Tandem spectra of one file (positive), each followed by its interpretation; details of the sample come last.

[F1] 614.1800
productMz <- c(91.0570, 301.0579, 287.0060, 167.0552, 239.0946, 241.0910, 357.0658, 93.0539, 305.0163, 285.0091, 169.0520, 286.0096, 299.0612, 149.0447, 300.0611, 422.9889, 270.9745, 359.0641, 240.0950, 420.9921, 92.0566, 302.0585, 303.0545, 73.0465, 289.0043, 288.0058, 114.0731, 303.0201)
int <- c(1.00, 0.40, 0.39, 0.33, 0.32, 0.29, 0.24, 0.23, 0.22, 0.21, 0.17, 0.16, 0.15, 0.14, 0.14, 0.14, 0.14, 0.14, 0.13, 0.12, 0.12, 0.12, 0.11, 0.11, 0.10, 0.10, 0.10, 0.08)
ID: Fragments with one fitting formula: 149.0447 C5H9O5+. Formula candidates: C29H32N3O10S+ 0.17. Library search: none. Observed at 663 s.

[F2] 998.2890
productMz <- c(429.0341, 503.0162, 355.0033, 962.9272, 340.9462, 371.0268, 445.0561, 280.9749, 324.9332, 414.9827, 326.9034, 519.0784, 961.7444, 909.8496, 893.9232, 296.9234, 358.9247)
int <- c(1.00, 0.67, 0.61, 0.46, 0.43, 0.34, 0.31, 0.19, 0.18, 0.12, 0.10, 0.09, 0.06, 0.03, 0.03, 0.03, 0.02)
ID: Likely siloxane background ion. A better scan would help confirm this. Estimated probability 0.93. Observed at 702 s.

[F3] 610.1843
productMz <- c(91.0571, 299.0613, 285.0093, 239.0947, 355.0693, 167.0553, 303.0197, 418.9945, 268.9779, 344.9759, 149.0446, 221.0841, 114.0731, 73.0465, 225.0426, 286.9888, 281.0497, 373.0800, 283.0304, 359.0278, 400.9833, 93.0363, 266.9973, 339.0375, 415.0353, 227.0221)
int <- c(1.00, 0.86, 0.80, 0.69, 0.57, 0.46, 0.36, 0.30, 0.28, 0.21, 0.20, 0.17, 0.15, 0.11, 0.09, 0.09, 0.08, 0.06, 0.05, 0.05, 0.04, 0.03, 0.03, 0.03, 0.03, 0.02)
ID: Likely siloxane background ion. Estimated probability 0.95. Observed at 728 s.

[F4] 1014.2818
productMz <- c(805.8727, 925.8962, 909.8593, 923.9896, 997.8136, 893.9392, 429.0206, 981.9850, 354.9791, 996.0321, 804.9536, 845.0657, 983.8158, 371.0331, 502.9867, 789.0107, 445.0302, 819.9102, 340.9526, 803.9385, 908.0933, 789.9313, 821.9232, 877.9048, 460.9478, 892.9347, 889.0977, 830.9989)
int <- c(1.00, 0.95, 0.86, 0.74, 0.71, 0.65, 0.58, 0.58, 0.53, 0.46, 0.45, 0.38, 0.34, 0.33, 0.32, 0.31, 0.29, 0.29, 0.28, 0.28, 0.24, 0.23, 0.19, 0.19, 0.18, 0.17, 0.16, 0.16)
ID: Likely siloxane background ion. A better scan would help confirm this. Estimated probability 0.93. Observed at 642 s.

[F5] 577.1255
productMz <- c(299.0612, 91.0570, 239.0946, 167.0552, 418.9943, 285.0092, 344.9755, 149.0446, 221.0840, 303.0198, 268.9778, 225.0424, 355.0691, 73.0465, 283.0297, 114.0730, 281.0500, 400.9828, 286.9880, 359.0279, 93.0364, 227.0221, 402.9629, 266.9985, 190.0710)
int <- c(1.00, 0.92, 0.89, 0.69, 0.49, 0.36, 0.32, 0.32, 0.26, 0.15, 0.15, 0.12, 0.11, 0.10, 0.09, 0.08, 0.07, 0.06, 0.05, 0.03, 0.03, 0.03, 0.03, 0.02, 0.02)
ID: Likely siloxane background ion. Estimated probability 0.95. Observed at 655 s.

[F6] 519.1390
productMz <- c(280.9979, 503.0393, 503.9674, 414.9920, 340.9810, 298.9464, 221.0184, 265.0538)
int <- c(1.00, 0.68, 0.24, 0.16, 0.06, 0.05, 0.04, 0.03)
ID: Likely siloxane background ion. A better scan would help confirm this. Estimated probability 0.93. Observed at 745 s.

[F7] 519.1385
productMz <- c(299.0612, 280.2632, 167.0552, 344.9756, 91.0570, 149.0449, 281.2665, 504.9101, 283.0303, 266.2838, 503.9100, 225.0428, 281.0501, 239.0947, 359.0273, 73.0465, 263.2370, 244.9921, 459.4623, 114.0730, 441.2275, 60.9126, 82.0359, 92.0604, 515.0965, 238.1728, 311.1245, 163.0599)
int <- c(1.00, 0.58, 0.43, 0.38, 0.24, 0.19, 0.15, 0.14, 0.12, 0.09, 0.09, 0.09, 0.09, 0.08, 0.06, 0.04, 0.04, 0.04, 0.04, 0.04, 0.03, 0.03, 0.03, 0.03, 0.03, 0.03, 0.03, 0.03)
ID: Likely siloxane background ion. Estimated probability 0.95. Observed at 647 s.

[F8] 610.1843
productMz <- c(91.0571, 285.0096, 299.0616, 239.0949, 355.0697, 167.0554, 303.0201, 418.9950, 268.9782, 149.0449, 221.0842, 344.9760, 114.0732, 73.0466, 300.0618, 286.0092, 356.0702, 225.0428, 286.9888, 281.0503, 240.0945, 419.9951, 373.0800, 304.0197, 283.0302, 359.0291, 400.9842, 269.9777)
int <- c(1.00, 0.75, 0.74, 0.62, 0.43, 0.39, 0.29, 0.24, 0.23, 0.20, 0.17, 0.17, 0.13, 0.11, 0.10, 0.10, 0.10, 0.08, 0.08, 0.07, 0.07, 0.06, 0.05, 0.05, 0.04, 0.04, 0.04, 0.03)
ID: Likely siloxane background ion. Estimated probability 0.95. Observed at 693 s.

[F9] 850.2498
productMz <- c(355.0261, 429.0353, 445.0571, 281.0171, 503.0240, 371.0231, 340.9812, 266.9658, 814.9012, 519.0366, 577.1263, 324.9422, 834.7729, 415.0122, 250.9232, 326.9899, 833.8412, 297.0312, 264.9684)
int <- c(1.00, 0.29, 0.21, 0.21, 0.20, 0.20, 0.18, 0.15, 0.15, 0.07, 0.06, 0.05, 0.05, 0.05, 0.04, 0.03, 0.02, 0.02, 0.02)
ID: Likely siloxane background ion. A better scan would help confirm this. Estimated probability 0.93. Observed at 683 s.

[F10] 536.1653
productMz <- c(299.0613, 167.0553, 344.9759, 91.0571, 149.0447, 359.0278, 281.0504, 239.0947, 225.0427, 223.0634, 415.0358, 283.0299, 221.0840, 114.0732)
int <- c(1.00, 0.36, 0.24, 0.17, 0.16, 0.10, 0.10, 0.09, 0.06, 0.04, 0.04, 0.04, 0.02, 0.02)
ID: Likely siloxane background ion. Estimated probability 0.95. Observed at 726 s.

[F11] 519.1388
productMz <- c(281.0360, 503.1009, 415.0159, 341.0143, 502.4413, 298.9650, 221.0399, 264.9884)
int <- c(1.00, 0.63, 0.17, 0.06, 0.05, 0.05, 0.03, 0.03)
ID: Likely siloxane background ion. A better scan would help confirm this. Estimated probability 0.93. Observed at 712 s.

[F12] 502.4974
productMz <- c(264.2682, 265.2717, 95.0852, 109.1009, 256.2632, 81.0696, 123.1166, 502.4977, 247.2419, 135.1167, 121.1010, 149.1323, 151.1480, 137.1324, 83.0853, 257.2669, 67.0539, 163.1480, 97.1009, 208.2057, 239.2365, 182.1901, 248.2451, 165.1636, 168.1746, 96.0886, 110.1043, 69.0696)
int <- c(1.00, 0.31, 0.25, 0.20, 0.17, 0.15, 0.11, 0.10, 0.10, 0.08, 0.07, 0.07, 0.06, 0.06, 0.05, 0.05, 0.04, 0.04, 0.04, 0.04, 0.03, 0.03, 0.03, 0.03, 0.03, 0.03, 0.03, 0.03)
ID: Ion formula probably C34H64NO+. Estimated probability 0.56. Observed at 678 s.
Possible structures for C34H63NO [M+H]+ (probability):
  CCC=CCC=CCC=CCCCCCCCCNC(=O)CCCCCCCCCCCCCCC (in silico): 20%
  not listed: 80%
Annotated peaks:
  m/z 67.0539 C5H7+
  m/z 81.0696 C6H9+
  m/z 83.0853 C6H11+
  m/z 95.0852 C7H11+
  m/z 109.1009 C8H13+
  m/z 121.1010 C9H13+
  m/z 123.1166 C9H15+
  m/z 135.1167 C10H15+
  m/z 137.1324 C10H17+
  m/z 149.1323 C11H17+
  m/z 151.1480 C11H19+
  m/z 163.1480 C12H19+
  m/z 247.2419 C18H31+
  m/z 256.2632 C16H34NO+
  m/z 264.2682 C18H34N+
  m/z 502.4977 C34H64NO+ precursor

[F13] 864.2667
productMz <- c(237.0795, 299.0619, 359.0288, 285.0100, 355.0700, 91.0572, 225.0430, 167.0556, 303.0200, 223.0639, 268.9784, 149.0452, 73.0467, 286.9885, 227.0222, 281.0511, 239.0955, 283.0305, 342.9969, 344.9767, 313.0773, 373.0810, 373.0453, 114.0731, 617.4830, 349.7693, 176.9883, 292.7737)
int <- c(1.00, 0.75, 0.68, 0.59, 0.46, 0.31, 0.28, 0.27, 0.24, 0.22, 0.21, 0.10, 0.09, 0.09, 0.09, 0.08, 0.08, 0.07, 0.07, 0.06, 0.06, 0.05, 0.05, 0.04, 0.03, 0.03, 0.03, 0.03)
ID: Likely siloxane background ion. Estimated probability 0.95. Observed at 700 s.

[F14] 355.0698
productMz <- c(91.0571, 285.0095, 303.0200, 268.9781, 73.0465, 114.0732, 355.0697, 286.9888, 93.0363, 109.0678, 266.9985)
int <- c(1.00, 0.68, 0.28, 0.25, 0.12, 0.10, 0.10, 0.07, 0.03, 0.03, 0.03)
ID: Likely siloxane background ion. Estimated probability 0.95. Observed at 778 s.

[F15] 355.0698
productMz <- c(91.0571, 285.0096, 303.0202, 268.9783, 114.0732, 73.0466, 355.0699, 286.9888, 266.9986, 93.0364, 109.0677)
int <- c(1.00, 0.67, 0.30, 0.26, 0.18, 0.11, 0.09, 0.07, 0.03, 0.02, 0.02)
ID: Likely siloxane background ion. Estimated probability 0.95. Observed at 733 s.

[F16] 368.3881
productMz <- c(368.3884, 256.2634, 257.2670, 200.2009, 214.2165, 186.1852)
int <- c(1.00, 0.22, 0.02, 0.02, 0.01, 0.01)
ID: [M+H]+ of C24H49NO; a weak lead is N-octylhexadecanamide, CCCCCCCCCCCCCCCC(=O)NCCCCCCCC or something close to it. Likely class: Fatty Acyls. Estimated probability 0.51. Observed at 640 s.
Possible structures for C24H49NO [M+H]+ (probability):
  N-octylhexadecanamide, CCCCCCCCCCCCCCCC(=O)NCCCCCCCC: 51%
  14-methyl-N-octylpentadecanamide, CCCCCCCCNC(=O)CCCCCCCCCCCCC(C)C: 8%
  not listed: 41%
Annotated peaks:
  m/z 200.2009 C12H26NO+ (loss of C12H24)
  m/z 214.2165 C13H28NO+ (loss of C11H22)
  m/z 256.2634 C16H34NO+ (loss of C8H16)
  m/z 368.3884 C24H50NO+ precursor

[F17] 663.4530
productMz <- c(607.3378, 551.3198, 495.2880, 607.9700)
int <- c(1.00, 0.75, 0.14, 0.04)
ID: Ion formula C42H64O4P+; adduct and structure open. A better scan would help confirm this. Some main peaks are unassigned, so the spectrum may be mixed. Observed at 682 s.

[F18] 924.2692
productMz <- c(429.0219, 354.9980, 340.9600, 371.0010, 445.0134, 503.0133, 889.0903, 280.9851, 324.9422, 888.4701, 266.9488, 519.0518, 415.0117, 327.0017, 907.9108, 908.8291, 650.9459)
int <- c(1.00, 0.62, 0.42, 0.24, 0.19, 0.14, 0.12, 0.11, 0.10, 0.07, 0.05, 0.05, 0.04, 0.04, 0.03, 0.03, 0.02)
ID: Likely siloxane background ion. A better scan would help confirm this. Estimated probability 0.93. Observed at 685 s.

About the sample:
Species: Cyanobacteria
Acquired on: LTQ Orbitrap Elite
Preparation in this study: LTQ Orbitrap Elite, high-resolution Orbitrap readout; targeted and DDA MS2 and MS3 with HCD and CID fragmentation.
Sample metadata: material: toronamide; run type: standard; method: MS2 CID and HCD
Title: Toronamide high-resolution MS2 and MS3
Repository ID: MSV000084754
